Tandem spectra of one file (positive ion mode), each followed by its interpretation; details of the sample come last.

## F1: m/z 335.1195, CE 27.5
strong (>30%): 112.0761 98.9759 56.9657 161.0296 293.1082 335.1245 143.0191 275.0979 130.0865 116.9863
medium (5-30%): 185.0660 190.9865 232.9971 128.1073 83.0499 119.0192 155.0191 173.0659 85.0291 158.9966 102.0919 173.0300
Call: Precursor loses C2H2O to 293.1082, C2H4O2 to 275.0979, C6H10O5 to 173.0659. Fragments with one fitting formula: 130.0865 C6H12NO2+, 128.1073 C7H14NO+, 112.0761 C6H10NO+, 102.0919 C5H12NO+.

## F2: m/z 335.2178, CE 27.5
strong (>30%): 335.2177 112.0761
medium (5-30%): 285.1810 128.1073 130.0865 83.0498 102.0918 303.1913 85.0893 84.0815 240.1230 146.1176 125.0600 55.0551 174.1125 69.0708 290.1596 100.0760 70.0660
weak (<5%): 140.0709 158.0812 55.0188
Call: Best ion formula, uncertain: C15H31N2O6+. (p = 0.57).
Fragment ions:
  55.0188 C3H3O+
  55.0551 C4H7+
  69.0708 C5H9+
  70.0660 C4H8N+
  83.0498 C5H7O+
  84.0815 C5H10N+
  100.0760 C5H10NO+
  102.0918 C5H12NO+
  112.0761 C6H10NO+
  125.0600 C7H9O2+
  128.1073 C7H14NO+
  130.0865 C6H12NO2+
  140.0709 C7H10NO2+
  146.1176 C7H16NO2+
  158.0812 C7H12NO3+
  174.1125 C8H16NO3+
  240.1230 C12H18NO4+ loss of C3H13NO2
  285.1810 C14H25N2O4+ loss of CH6O2
  290.1596 C13H24NO6+ loss of C2H7N
  303.1913 C14H27N2O5+ loss of CH4O
  335.2177 C15H31N2O6+ (precursor)

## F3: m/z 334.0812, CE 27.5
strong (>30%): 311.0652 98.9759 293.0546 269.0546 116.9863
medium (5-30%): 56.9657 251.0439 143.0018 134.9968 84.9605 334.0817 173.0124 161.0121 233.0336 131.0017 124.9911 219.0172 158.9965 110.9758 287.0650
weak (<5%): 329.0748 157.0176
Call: Probably not a sample metabolite as such: calcium adduct ion, CaC11H20NO8+. (p = 0.66).

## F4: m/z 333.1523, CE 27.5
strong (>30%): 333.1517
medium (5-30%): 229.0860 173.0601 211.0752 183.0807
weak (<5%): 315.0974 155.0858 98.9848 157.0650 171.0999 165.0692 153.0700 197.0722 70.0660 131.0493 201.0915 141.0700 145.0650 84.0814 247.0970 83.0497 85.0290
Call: Precursor loses C6H10O5 to 171.0999. Fragments with one fitting formula: 155.0858 C12H11+, 141.0700 C11H9+, 85.0290 C4H5O2+, 83.0497 C5H7O+.

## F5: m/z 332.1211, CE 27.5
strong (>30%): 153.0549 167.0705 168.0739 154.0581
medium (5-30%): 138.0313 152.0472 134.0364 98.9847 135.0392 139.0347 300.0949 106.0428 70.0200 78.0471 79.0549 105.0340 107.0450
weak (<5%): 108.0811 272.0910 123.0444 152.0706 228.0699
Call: Precursor loses CH4O to 300.0949. Fragments with one fitting formula: 167.0705 C9H11O3+, 153.0549 C8H9O3+.

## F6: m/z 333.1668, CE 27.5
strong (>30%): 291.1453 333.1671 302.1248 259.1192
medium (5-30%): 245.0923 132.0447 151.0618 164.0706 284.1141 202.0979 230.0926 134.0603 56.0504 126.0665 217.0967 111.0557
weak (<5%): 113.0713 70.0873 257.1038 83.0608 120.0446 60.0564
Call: Best ion formula, uncertain: C15H21N6O3+. (p = 0.71).
Fragment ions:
  56.0504 C3H6N+
  83.0608 C4H7N2+
  111.0557 C5H7N2O+
  113.0713 C5H9N2O+
  120.0446 C7H6NO+
  126.0665 C5H8N3O+
  132.0447 C8H6NO+
  134.0603 C8H8NO+
  151.0618 C6H7N4O+
  164.0706 C9H10NO2+
  202.0979 C11H12N3O+
  217.0967 C12H13N2O2+
  230.0926 C12H12N3O2+
  245.0923 C13H13N2O3+ loss of C2H8N4
  257.1038 C13H13N4O2+ loss of C2H8N2O
  259.1192 C13H15N4O2+ loss of C2H6N2O
  284.1141 C14H14N5O2+ loss of CH7NO
  291.1453 C14H19N4O3+ loss of CH2N2
  302.1248 C14H16N5O3+ loss of CH5N
  333.1671 C15H21N6O3+ (precursor)

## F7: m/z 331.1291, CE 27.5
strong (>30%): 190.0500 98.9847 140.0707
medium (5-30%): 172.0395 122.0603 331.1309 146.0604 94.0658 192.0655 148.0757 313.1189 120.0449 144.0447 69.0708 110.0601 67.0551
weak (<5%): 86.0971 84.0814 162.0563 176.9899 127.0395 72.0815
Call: Best ion formula, uncertain: C17H19N2O5+. (p = 0.51).
Fragment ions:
  67.0551 C5H7+
  69.0708 C5H9+
  84.0814 C5H10N+
  86.0971 C5H12N+
  94.0658 C6H8N+
  110.0601 C6H8NO+
  120.0449 C7H6NO+
  122.0603 C7H8NO+
  127.0395 C6H7O3+
  140.0707 C7H10NO2+
  144.0447 C9H6NO+
  146.0604 C9H8NO+
  148.0757 C9H10NO+
  172.0395 C10H6NO2+
  190.0500 C10H8NO3+
  192.0655 C10H10NO3+
  313.1189 C17H17N2O4+ loss of H2O
  331.1309 C17H19N2O5+ (precursor)

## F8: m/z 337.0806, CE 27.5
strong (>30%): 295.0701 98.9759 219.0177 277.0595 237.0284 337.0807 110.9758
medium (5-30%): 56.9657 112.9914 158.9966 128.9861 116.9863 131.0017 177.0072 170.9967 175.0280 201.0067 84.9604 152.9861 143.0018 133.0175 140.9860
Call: Probably not a sample metabolite as such: calcium adduct ion, CaC11H21O9+. (p = 0.89).

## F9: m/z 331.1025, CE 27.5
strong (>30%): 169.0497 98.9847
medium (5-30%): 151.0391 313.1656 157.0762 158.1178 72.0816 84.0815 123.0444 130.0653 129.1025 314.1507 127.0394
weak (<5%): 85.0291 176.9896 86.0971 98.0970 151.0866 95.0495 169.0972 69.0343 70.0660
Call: Precursor loses C6H10O5 to 169.0497, C6H12O6 to 151.0391. Fragments with one fitting formula: 169.0497 C8H9O4+, 157.0762 C10H9N2+, 130.0653 C9H8N+, 129.1025 C6H13N2O+, 127.0394 C6H7O3+, 123.0444 C7H7O2+.

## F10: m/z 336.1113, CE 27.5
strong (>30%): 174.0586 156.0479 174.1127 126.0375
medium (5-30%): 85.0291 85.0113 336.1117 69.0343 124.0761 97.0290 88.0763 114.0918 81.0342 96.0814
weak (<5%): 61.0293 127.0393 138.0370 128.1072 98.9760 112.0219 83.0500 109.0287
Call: Likely formula C13H21NO7S ([M+H]+, ion C13H22NO7S+). (p = 0.87).
Fragment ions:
  61.0293 C2H5O2+
  69.0343 C4H5O+
  81.0342 C5H5O+
  85.0113 C4H5S+
  85.0291 C4H5O2+
  88.0763 C4H10NO+
  96.0814 C6H10N+
  97.0290 C5H5O2+
  114.0918 C6H12NO+
  124.0761 C7H10NO+
  126.0375 C6H8NS+
  138.0370 C7H8NS+
  156.0479 C7H10NOS+
  174.0586 C7H12NO2S+
  174.1127 C8H16NO3+
  336.1117 C13H22NO7S+ (precursor)

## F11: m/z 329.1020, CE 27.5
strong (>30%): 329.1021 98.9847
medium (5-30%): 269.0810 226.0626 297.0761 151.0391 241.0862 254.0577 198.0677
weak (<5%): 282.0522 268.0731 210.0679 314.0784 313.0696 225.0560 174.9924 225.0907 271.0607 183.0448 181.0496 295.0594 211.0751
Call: Likely formula C18H16O6 ([M+H]+, ion C18H17O6+). (p = 1.00).
Fragment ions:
  151.0391 C8H7O3+
  181.0496 C9H9O4+
  183.0448 C12H7O2+
  198.0677 C13H10O2+•
  211.0751 C14H11O2+
  225.0907 C15H13O2+
  226.0626 C14H10O3+•
  241.0862 C15H13O3+ loss of C3H4O3
  254.0577 C15H10O4+•
  268.0731 C16H12O4+•
  269.0810 C16H13O4+ loss of C2H4O2
  271.0607 C15H11O5+ loss of C3H6O
  282.0522 C16H10O5+•
  297.0761 C17H13O5+ loss of CH4O
  329.1021 C18H17O6+ (precursor)

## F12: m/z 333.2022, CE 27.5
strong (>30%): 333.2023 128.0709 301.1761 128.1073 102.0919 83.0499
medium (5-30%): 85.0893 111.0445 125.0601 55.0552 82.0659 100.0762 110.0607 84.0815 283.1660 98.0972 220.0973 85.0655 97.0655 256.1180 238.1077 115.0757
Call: Best ion formula, uncertain: C15H29N2O6+. (p = 0.63).
Fragment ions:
  55.0552 C4H7+
  82.0659 C5H8N+
  83.0499 C5H7O+
  84.0815 C5H10N+
  85.0655 C5H9O+
  97.0655 C6H9O+
  98.0972 C6H12N+
  100.0762 C5H10NO+
  102.0919 C5H12NO+
  110.0607 C6H8NO+
  111.0445 C6H7O2+
  115.0757 C6H11O2+
  125.0601 C7H9O2+
  128.0709 C6H10NO2+
  128.1073 C7H14NO+
  220.0973 C12H14NO3+
  238.1077 C12H16NO4+ loss of C3H13NO2
  256.1180 C12H18NO5+ loss of C3H11NO
  283.1660 C14H23N2O4+ loss of CH6O2
  301.1761 C14H25N2O5+ loss of CH4O
  333.2023 C15H29N2O6+ (precursor)

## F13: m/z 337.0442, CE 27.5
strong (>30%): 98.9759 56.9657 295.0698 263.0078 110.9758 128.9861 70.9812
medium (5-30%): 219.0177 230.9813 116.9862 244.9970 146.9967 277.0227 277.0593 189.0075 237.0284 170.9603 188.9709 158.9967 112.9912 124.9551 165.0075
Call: Probably not a sample metabolite as such: calcium adduct ion, CaC10H17O10+. (p = 0.92).

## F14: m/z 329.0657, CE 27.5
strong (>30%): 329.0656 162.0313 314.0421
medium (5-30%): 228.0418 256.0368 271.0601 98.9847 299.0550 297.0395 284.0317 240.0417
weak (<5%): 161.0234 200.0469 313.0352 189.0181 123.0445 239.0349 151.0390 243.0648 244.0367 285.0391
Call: Tentatively khrinone D, COc1cc2c(cc1-c1coc3cc(O)cc(O)c3c1=O)OCO2 or a related isomer (C17H12O7, [M+H]+). Likely class: Isoflavonoids. (p = 0.51).
Chance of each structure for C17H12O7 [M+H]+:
  0.16 khrinone D, COc1cc2c(cc1-c1coc3cc(O)cc(O)c3c1=O)OCO2
  0.08 COc1c(-c2coc3cc(O)cc(O)c3c2=O)ccc2c1OCO2
  0.76 other
Fragment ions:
  161.0234 C9H5O3+
  162.0313 C9H6O3+•
  228.0418 C13H8O4+•
  240.0417 C14H8O4+•
  256.0368 C14H8O5+•
  271.0601 C15H11O5+ loss of C2H2O2
  284.0317 C15H8O6+•
  297.0395 C16H9O6+ loss of CH4O
  299.0550 C16H11O6+ loss of CH2O
  313.0352 C16H9O7+ loss of CH4
  314.0421 C16H10O7+•
  329.0656 C17H13O7+ (precursor)

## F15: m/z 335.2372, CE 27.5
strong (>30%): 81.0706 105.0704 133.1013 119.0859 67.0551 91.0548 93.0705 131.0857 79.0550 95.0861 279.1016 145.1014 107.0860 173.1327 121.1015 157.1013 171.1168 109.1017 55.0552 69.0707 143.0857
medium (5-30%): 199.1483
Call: Best ion formula, uncertain: C24H31O+. (p = 0.59).
Fragment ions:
  55.0552 C4H7+
  67.0551 C5H7+
  69.0707 C5H9+
  79.0550 C6H7+
  81.0706 C6H9+
  91.0548 C7H7+
  93.0705 C7H9+
  95.0861 C7H11+
  105.0704 C8H9+
  107.0860 C8H11+
  109.1017 C8H13+
  119.0859 C9H11+
  121.1015 C9H13+
  131.0857 C10H11+
  133.1013 C10H13+
  143.0857 C11H11+
  145.1014 C11H13+
  157.1013 C12H13+
  171.1168 C13H15+
  173.1327 C13H17+
  199.1483 C15H19+

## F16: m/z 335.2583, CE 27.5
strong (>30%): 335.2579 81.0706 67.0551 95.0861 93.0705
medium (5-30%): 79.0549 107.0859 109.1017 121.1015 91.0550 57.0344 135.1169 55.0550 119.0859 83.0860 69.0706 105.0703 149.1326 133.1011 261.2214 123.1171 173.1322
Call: Tentatively the lipid MG 18:3 (C21H36O4, [M+H-H2O]+). (p = 0.60).
Fragment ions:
  55.0550 C4H7+
  57.0344 C3H5O+
  67.0551 C5H7+
  69.0706 C5H9+
  79.0549 C6H7+
  81.0706 C6H9+
  83.0860 C6H11+
  91.0550 C7H7+
  93.0705 C7H9+
  95.0861 C7H11+
  105.0703 C8H9+
  107.0859 C8H11+
  109.1017 C8H13+
  119.0859 C9H11+
  121.1015 C9H13+
  123.1171 C9H15+
  133.1011 C10H13+
  135.1169 C10H15+
  149.1326 C11H17+
  173.1322 C13H17+
  261.2214 C18H29O+ loss of C3H6O2
  335.2579 C21H35O3+ (precursor)

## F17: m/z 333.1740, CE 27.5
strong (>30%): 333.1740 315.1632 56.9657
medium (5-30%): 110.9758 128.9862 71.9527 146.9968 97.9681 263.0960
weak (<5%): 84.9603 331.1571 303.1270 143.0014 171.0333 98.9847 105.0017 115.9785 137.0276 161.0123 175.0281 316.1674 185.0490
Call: Probably not a sample metabolite as such: calcium adduct ion, CaC18H29O3+. (p = 0.52).

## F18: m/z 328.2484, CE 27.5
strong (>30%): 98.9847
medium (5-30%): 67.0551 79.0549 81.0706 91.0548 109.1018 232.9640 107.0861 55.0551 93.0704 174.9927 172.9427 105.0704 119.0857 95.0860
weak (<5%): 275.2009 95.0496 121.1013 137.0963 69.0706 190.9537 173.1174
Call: Likely formula C18H30O4 ([M+NH4]+, ion C18H34NO4+). Much of the strong signal is not assigned to this ion.

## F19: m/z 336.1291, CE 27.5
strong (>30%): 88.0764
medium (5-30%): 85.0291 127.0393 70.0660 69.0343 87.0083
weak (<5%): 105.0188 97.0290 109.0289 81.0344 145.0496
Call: Best ion formula, uncertain: C13H22NO9+. (p = 0.68).
Fragment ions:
  69.0343 C4H5O+
  70.0660 C4H8N+
  85.0291 C4H5O2+
  87.0083 C3H3O3+
  88.0764 C4H10NO+
  105.0188 C3H5O4+
  127.0393 C6H7O3+

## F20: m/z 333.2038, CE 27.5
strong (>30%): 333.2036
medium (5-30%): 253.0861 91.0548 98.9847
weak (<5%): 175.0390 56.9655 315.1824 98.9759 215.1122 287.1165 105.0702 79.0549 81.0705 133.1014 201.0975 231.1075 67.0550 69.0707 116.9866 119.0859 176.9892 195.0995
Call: Best ion formula, uncertain: C18H30NaO4+. This spectrum alone may not be enough to confirm it.

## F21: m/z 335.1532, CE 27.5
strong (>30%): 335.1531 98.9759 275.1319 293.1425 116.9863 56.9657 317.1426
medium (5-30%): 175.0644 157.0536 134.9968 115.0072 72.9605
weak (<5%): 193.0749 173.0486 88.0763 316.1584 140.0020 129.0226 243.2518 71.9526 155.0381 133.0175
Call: Precursor loses H2O to 317.1426, C2H2O to 293.1425, C2H4O2 to 275.1319.

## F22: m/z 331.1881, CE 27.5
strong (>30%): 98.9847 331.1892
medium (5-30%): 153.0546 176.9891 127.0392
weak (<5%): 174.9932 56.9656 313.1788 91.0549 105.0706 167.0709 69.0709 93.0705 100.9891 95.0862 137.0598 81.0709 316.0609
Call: Best ion formula, uncertain: C18H28NaO4+. (p = 0.78).
Fragment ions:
  127.0392 C6H7O3+
  153.0546 C8H9O3+
  331.1892 C18H28NaO4+ (precursor)

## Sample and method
Species named by the depositors: Amorpha fruticosa
Instrument: Q Exactive
Study: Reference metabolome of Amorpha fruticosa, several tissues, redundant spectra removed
